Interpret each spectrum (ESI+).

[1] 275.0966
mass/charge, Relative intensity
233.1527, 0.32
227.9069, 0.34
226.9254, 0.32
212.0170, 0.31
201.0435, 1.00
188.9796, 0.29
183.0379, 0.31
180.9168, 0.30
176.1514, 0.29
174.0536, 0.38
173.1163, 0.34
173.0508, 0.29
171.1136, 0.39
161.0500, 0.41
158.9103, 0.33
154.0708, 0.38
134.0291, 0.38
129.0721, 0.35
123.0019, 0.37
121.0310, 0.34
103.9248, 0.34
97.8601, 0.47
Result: [M+H]+ of C14H15N2O2P; best candidate, uncertain: Fosenazide, NNC(=O)CP(=O)(c1ccccc1)c1ccccc1. Much of the strong signal is not assigned to this ion. Eluted at 5.3 min.

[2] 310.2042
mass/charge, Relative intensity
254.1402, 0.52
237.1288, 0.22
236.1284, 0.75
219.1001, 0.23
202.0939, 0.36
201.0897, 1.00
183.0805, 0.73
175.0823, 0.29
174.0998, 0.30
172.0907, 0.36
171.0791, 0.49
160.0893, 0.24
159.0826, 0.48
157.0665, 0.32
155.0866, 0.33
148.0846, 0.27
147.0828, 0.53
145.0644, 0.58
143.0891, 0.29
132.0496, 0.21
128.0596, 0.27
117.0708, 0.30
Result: [M+H]+ of C17H27NO4; best candidate, uncertain: nadolol, CC(C)(C)NCC(O)COc1cccc2c1CC(O)C(O)C2. Much of the strong signal is not assigned to this ion. Eluted at 2.9 min.

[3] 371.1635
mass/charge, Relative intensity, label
371.1591, 0.15, precursor
339.2174, 0.15, 
328.1257, 0.16, 
314.8690, 0.17, 
310.1298, 0.15, 
259.0398, 0.25, 
258.0359, 0.15, 
250.2049, 0.16, 
245.0374, 0.16, 
244.0197, 0.15, 
243.0196, 0.17, 
207.0992, 0.19, C8H19N2S2+
201.0971, 0.18, 
192.0786, 0.15, C14H10N+
191.0896, 0.17, 
179.0560, 0.15, 
171.0019, 0.16, 
127.1363, 0.15, 
126.1280, 1.00, C8H16N+
98.0975, 0.98, C6H12N+
91.0203, 0.17, 
48.9563, 0.14, 
Result: Tentative composition C21H27N2S2+. Eluted at 4.6 min.

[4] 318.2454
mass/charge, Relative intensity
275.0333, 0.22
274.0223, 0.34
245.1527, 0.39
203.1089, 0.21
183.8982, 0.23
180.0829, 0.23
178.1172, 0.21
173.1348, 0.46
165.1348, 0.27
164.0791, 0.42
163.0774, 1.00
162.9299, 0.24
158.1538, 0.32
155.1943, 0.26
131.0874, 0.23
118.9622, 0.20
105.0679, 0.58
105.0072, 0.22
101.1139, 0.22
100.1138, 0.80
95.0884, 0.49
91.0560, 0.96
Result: Ion formula C20H32NO2+; adduct and structure open. Much of the strong signal is not assigned to this ion. Eluted at 4.5 min.

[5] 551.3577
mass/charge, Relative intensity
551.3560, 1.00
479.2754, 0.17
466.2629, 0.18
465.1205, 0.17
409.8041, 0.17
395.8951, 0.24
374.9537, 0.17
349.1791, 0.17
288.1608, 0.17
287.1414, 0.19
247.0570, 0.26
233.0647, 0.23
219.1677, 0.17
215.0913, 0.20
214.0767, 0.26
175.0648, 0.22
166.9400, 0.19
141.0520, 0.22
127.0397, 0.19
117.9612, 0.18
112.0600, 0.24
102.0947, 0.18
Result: Tentative composition C29H52NaO8+. The call may need more than this one scan. Eluted at 6.2 min.

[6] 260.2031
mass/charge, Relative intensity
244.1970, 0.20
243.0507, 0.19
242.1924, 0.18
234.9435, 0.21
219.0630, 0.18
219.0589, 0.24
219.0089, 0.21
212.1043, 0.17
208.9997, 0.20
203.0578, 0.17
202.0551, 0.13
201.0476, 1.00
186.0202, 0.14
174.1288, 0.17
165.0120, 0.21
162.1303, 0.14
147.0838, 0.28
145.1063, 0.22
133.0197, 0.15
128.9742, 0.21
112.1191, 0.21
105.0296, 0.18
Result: Tentative composition C17H26NO+. This scan alone may not settle the call. Much of the strong signal is not assigned to this ion. Eluted at 3.4 min.

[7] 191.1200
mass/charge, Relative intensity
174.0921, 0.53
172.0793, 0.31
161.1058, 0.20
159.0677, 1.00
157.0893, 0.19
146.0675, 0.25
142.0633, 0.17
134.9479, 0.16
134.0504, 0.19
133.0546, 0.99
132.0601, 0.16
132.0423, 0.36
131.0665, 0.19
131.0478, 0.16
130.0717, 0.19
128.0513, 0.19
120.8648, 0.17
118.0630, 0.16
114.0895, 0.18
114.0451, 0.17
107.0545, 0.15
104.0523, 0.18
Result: Tentative composition C11H15N2O+. Much of the strong signal is not assigned to this ion. Eluted at 1.6 min.

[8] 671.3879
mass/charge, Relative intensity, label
358.1678, 0.05, 
338.2049, 0.09, 
337.1991, 0.19, 
336.1970, 1.00, C22H26NO2+
318.1815, 0.04, 
290.1945, 0.06, 
228.8996, 0.03, 
207.1138, 0.06, 
181.0975, 0.04, 
167.1330, 0.04, 
142.0869, 0.06, C7H12NO2+
130.0742, 0.08, 
129.0701, 0.34, C10H9+
128.0632, 0.05, 
127.0577, 0.03, 
Result: [2M+H]+ of C22H25NO2; best candidate, uncertain: O=C(O)C1CCCN(CCC=C(c2ccccc2)c2ccccc2)C1. Another ion of the same compound would help confirm this. Eluted at 4.2 min.

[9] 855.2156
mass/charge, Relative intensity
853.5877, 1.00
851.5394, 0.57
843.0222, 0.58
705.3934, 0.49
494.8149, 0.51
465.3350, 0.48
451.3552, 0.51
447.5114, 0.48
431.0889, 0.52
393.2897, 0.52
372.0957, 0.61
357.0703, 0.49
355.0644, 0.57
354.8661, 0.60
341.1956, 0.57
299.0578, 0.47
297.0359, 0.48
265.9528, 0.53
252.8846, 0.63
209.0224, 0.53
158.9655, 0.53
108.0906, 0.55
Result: Likely siloxane background ion. This scan alone may not settle the call. Eluted at 8.0 min.

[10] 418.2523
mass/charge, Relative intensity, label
418.2509, 0.46, precursor
416.2191, 0.09, 
375.1927, 0.09, 
286.8784, 0.10, 
281.1696, 0.11, 
247.1795, 0.10, C15H23N2O+ (piece *CCCCN1CCN(c2ccccc2OC)CC1)
237.0436, 0.10, 
226.1214, 0.38, C15H16NO+ (piece *CCCCNC(=O)c1ccc2ccccc2c1)
190.1143, 0.13, 
178.1181, 0.11, 
162.9728, 0.10, 
156.0500, 0.11, 
155.0493, 1.00, C11H7O+ (piece *C(=O)c1ccc2ccccc2c1)
149.0185, 0.11, 
145.0558, 0.13, 
140.9314, 0.14, 
129.0667, 0.09, C5H9N2O2+
127.0532, 0.19, C10H7+ (piece *c1ccc2ccccc2c1)
120.0368, 0.10, 
118.9012, 0.10, 
118.0693, 0.14, 
86.0911, 0.12, 
Result: [M+H]+ of C26H31N3O2, probably COc1ccccc1N1CCN(CCCCNC(=O)c2ccc3ccccc3c2)CC1. Eluted at 4.1 min.
Ranked candidates for C26H31N3O2 [M+H]+: 0.79 COc1ccccc1N1CCN(CCCCNC(=O)c2ccc3ccccc3c2)CC1; 0.21 not listed

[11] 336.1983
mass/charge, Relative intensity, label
336.1962, 0.19, precursor
332.8548, 0.10, 
274.0200, 0.21, 
197.0842, 0.11, 
192.0870, 0.11, 
181.1055, 0.11, 
180.0855, 0.12, 
178.0773, 0.13, 
169.8924, 0.10, 
168.9676, 0.10, 
168.1019, 0.28, C9H14NO2+
165.0733, 0.10, 
157.1068, 0.13, 
156.0632, 0.09, 
149.0479, 0.12, 
130.0766, 0.25, 
129.0703, 1.00, C10H9+
128.0617, 0.78, 
127.0567, 0.13, 
116.9627, 0.11, 
81.9719, 0.14, 
47.0644, 0.10, 
Result: [M+H]+ of C22H25NO2, probably O=C(O)C1CCCN(CCC=C(c2ccccc2)c2ccccc2)C1. Eluted at 3.6 min.
Ranked candidates for C22H25NO2 [M+H]+: 0.82 O=C(O)C1CCCN(CCC=C(c2ccccc2)c2ccccc2)C1; 0.18 not listed

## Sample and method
Mass spectrometer: maXis
Study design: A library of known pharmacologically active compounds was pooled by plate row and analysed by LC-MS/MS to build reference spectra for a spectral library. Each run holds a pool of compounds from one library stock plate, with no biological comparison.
Run details: run type: standard; dose: 10 µM; extract: methanol
Study: NIH Pharmacologically Active Library
